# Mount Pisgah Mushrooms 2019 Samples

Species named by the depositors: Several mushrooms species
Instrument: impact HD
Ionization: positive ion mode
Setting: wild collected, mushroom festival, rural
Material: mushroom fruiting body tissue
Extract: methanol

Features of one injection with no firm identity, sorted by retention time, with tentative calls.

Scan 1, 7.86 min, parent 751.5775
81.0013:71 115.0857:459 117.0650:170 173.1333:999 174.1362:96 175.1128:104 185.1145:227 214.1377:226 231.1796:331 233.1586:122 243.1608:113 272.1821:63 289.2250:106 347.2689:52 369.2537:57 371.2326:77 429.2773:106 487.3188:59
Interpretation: Fragments with one fitting formula: 173.1333 C13H17+, 117.0650 C4H9N2O2+.

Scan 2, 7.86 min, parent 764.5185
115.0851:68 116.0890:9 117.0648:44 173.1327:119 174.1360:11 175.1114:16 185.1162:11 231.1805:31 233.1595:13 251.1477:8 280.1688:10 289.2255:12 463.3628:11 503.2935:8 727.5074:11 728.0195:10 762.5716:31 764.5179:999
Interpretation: Ion formula probably C41H76NNaO8P+. Another ion of the same compound would help confirm this.

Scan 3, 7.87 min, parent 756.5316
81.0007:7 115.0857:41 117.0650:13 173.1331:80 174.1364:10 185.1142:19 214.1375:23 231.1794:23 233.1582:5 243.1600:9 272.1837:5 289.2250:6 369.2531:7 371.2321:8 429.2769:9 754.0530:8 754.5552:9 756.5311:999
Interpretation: Fragments with one fitting formula: 173.1331 C13H17+, 117.0650 C4H9N2O2+.

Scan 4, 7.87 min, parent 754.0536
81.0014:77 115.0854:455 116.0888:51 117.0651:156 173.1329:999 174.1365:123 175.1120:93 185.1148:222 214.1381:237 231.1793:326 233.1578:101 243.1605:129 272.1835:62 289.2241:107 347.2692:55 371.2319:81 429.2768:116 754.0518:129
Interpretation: Fragments with one fitting formula: 173.1329 C13H17+, 117.0651 C4H9N2O2+.

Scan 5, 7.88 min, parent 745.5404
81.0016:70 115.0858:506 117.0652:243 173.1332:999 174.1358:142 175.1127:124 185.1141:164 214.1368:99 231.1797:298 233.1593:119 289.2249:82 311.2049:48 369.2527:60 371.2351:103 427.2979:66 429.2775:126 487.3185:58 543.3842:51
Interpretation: Fragments with one fitting formula: 173.1332 C13H17+, 117.0652 C4H9N2O2+, 115.0858 C5H11N2O+.

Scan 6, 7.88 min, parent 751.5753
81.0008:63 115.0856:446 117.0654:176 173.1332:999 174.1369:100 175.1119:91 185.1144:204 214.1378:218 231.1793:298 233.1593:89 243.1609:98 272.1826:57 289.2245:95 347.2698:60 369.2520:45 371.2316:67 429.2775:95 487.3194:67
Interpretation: Fragments with one fitting formula: 173.1332 C13H17+, 117.0654 C4H9N2O2+.

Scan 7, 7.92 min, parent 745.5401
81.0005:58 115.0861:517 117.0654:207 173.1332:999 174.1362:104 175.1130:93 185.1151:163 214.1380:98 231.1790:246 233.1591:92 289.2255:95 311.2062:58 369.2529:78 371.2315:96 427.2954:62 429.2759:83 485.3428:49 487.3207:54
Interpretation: Fragments with one fitting formula: 173.1332 C13H17+, 117.0654 C4H9N2O2+, 115.0861 C5H11N2O+.

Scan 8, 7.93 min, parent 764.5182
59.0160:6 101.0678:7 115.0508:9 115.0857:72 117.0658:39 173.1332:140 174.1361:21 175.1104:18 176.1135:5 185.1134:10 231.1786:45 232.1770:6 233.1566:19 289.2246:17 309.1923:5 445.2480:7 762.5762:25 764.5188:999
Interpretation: Fragments with one fitting formula: 173.1332 C13H17+, 117.0658 C4H9N2O2+, 115.0857 C5H11N2O+.

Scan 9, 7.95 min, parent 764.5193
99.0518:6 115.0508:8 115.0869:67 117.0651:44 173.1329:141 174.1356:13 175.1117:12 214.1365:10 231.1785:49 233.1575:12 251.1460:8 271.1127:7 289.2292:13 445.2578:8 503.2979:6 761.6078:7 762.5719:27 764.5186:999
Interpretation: Fragments with one fitting formula: 173.1329 C13H17+, 117.0651 C4H9N2O2+, 115.0869 C5H11N2O+.

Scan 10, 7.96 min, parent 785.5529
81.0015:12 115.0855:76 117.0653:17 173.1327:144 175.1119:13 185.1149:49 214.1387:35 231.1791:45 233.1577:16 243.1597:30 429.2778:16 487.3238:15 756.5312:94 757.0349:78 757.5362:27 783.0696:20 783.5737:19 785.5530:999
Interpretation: Fragments with one fitting formula: 173.1327 C13H17+, 117.0653 C4H9N2O2+.

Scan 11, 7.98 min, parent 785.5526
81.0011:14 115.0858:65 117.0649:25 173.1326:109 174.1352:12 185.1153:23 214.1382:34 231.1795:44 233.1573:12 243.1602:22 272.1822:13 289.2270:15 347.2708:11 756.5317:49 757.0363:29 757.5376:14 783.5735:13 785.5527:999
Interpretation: Fragments with one fitting formula: 173.1326 C13H17+, 115.0858 C5H11N2O+.

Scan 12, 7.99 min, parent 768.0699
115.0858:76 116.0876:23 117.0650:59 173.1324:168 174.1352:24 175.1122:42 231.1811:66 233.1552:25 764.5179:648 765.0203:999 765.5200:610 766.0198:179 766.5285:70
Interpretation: Fragments with one fitting formula: 173.1324 C13H17+, 117.0650 C4H9N2O2+, 115.0858 C5H11N2O+.

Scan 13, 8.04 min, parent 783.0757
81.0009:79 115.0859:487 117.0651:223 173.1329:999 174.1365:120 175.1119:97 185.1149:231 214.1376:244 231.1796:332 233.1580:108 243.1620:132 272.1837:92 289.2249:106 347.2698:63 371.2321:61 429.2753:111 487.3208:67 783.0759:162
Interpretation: Fragments with one fitting formula: 173.1329 C13H17+, 117.0651 C4H9N2O2+, 115.0859 C5H11N2O+.

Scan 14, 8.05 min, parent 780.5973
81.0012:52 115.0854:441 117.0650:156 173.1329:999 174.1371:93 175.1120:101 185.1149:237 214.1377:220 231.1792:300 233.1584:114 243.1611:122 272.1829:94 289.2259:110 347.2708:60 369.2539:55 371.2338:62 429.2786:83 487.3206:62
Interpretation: Fragments with one fitting formula: 173.1329 C13H17+, 117.0650 C4H9N2O2+.

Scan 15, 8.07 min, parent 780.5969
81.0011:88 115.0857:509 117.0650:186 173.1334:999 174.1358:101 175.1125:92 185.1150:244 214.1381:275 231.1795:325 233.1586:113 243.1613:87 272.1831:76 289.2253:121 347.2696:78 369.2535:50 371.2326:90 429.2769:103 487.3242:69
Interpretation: Fragments with one fitting formula: 173.1334 C13H17+, 117.0650 C4H9N2O2+, 115.0857 C5H11N2O+.

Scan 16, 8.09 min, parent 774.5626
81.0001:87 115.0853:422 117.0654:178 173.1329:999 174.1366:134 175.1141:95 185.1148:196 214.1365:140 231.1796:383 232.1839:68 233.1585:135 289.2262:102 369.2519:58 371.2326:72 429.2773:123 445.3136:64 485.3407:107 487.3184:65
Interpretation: Fragments with one fitting formula: 173.1329 C13H17+, 117.0654 C4H9N2O2+.

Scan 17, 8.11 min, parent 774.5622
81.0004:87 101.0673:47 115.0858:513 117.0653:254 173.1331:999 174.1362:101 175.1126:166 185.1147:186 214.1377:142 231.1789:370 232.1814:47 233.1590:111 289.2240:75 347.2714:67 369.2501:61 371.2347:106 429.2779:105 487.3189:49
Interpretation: Fragments with one fitting formula: 173.1331 C13H17+, 117.0653 C4H9N2O2+, 115.0858 C5H11N2O+.

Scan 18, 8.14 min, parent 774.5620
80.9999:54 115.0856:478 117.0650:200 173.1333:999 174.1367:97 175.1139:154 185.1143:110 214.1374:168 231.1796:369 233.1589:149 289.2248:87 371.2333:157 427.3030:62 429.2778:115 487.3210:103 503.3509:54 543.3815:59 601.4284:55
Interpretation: Fragments with one fitting formula: 173.1333 C13H17+, 117.0650 C4H9N2O2+.

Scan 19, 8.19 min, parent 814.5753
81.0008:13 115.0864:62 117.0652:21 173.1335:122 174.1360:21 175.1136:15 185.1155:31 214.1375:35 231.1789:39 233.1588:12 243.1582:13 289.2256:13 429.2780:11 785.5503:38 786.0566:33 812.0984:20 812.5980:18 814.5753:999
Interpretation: Fragments with one fitting formula: 117.0652 C4H9N2O2+, 115.0864 C5H11N2O+.

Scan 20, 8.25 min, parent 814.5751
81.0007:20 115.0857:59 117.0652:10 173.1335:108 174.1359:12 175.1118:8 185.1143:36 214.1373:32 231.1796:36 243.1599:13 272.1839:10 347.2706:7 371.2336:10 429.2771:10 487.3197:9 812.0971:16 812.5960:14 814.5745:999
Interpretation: Fragments with one fitting formula: 117.0652 C4H9N2O2+, 115.0857 C5H11N2O+.

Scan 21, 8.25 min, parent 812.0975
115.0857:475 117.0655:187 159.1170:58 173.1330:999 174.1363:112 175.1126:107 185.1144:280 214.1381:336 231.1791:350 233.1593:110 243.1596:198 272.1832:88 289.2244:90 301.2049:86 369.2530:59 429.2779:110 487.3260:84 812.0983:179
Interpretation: Fragments with one fitting formula: 173.1330 C13H17+, 159.1170 C12H15+, 117.0655 C4H9N2O2+.

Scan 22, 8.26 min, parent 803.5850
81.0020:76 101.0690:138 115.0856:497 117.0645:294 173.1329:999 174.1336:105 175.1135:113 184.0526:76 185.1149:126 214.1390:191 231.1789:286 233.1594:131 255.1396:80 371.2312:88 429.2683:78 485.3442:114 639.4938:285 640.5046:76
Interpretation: Fragments with one fitting formula: 173.1329 C13H17+.

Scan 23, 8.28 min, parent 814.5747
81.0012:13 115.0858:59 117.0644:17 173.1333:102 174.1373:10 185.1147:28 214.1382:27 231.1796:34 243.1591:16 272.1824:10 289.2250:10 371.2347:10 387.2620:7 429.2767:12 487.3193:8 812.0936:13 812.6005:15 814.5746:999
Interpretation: Fragments with one fitting formula: 173.1333 C13H17+, 115.0858 C5H11N2O+.

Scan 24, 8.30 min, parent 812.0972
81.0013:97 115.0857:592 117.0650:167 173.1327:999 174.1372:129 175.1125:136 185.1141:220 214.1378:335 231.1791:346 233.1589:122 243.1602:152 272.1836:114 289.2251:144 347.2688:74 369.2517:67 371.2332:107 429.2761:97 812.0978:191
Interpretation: Fragments with one fitting formula: 173.1327 C13H17+, 117.0650 C4H9N2O2+.

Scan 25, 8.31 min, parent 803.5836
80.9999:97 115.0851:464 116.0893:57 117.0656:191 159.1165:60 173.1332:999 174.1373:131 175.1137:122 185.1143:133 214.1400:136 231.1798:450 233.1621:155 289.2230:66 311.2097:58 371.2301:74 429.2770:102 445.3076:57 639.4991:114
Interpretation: Fragments with one fitting formula: 173.1332 C13H17+, 159.1165 C12H15+, 117.0656 C4H9N2O2+.
